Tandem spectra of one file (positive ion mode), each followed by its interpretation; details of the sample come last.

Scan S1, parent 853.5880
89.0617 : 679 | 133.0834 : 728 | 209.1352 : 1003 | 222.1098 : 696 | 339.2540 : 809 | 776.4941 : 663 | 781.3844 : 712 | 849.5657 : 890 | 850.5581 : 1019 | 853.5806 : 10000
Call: Tentative composition C42H86NaO15+. This ion alone may not settle the call. Retention 6.1 min.

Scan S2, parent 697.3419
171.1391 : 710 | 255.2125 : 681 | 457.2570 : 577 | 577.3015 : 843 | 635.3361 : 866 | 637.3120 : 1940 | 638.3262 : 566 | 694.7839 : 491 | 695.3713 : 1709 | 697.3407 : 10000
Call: Tentative composition C33H54NaO14+. A better scan would help confirm this. Retention 6.1 min.

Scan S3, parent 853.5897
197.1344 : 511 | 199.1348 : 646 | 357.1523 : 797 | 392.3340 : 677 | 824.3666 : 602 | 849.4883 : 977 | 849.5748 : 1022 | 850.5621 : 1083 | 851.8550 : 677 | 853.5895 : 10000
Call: Tentative composition C42H86NaO15+. This ion alone may not settle the call. Retention 6.1 min.

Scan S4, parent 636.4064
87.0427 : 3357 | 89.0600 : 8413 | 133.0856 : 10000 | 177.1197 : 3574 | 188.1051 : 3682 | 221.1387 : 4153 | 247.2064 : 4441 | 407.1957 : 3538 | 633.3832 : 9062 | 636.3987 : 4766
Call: Small ions: 89.0600 C4H9O2+. Retention 6.1 min.

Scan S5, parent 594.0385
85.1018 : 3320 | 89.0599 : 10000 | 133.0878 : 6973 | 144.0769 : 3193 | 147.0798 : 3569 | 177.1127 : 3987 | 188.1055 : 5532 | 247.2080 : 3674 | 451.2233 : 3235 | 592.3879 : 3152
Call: Small ions: 89.0599 C4H9O2+, 85.1018 C6H13+. Retention 6.1 min.

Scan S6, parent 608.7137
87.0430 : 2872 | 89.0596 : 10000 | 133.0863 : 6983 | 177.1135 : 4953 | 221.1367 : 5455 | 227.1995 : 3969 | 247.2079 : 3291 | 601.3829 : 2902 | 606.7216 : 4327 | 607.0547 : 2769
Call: Small ions: 133.0863 C6H13O3+, 89.0596 C4H9O2+, 87.0430 C4H7O2+. Retention 6.1 min.

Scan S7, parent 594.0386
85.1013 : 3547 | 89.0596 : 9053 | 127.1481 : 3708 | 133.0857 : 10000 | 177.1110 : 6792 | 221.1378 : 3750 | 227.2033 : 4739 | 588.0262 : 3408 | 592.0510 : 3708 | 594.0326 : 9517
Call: Small ions: 127.1481 C9H19+, 89.0596 C4H9O2+, 85.1013 C6H13+. Retention 6.1 min.

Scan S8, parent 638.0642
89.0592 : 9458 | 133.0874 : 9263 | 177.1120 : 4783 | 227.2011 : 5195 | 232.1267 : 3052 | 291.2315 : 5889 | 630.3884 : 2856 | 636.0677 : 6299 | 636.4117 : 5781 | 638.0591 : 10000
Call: Small ions: 89.0592 C4H9O2+. Retention 6.1 min.

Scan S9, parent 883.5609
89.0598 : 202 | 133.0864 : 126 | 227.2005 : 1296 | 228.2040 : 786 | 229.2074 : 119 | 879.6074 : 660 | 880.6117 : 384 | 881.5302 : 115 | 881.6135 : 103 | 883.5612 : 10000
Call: Tentatively CCCCCCCCCCCC(=O)OCCOCCOCCOCCOCCOCCOCCOCCOCCOCCOCCOCCOCCOCCOCCO or a related isomer (C42H84O17, [M+Na]+). Retention 6.2 min.

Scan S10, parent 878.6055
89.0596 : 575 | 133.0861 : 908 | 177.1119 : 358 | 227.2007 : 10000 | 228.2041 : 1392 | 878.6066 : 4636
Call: [M+NH4]+ of C42H84O17; probably CCCCCCCCCCCC(=O)OCCOCCOCCOCCOCCOCCOCCOCCOCCOCCOCCOCCOCCOCCOCCO or a near isomer. Likely class: Fatty Acyls. Retention 6.2 min.
Peak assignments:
m/z 878.6066 C42H88NO17+ precursor
m/z 227.2007 C14H27O2+
m/z 133.0861 C6H13O3+
m/z 89.0596 C4H9O2+
Chance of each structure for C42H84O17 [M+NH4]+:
CCCCCCCCCCCC(=O)OCCOCCOCCOCCOCCOCCOCCOCCOCCOCCOCCOCCOCCOCCOCCO: 0.76
not listed: 0.24

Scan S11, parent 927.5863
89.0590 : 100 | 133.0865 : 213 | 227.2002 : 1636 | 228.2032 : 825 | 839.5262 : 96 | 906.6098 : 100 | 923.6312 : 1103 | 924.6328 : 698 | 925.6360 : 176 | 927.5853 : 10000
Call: Tentative composition C44H88NaO18+. A better scan would help confirm this. Retention 6.2 min.

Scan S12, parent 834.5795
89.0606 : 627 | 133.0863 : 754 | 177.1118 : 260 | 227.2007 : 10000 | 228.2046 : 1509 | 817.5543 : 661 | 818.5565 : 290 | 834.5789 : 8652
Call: [M+NH4]+ of C40H80O16; probably CCCCCCCCCCCC(=O)OCCOCCOCCOCCOCCOCCOCCOCCOCCOCCOCCOCCOCCOCCO or a near isomer. Likely class: Fatty Acyls. Retention 6.2 min.
Peak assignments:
m/z 834.5789 C40H84NO16+ precursor
m/z 817.5543 C40H81O16+ loss of NH3
m/z 227.2007 C14H27O2+
m/z 133.0863 C6H13O3+
Chance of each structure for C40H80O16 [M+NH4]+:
CCCCCCCCCCCC(=O)OCCOCCOCCOCCOCCOCCOCCOCCOCCOCCOCCOCCOCCOCCO: 0.76
not listed: 0.24

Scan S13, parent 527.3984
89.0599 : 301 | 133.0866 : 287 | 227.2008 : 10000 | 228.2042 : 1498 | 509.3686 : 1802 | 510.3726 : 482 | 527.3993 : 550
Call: Tentative composition C26H56NO9+. What was isolated is the M+1 isotope of that ion. Retention 6.2 min.

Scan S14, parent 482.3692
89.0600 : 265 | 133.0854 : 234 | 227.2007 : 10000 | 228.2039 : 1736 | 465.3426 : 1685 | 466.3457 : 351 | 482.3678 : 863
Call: [M+NH4]+ of C24H48O8; probably CCCCCCCCCCCC(=O)OCCOCCOCCOCCOCCOCCO or a near isomer. Likely class: Fatty Acyls. Retention 6.3 min.
Peak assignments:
m/z 482.3678 C24H52NO8+ precursor
m/z 465.3426 C24H49O8+ loss of NH3
m/z 227.2007 C14H27O2+
Chance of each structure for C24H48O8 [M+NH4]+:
CCCCCCCCCCCC(=O)OCCOCCOCCOCCOCCOCCO: 0.77
not listed: 0.23

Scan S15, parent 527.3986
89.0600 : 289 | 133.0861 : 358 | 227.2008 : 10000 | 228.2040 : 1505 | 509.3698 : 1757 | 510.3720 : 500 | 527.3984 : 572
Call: Tentative composition C26H56NO9+. What was isolated is the M+1 isotope of that ion. Retention 6.3 min.

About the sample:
Organism or sample type: Homo sapiens
Mass spectrometer: maXis
Study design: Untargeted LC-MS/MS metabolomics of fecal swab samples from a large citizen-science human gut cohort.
Material: feces
Extract: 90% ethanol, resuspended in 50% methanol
Clinical group: unhealthy (not otherwise specified)
Dataset: AmericanGut3K dataset
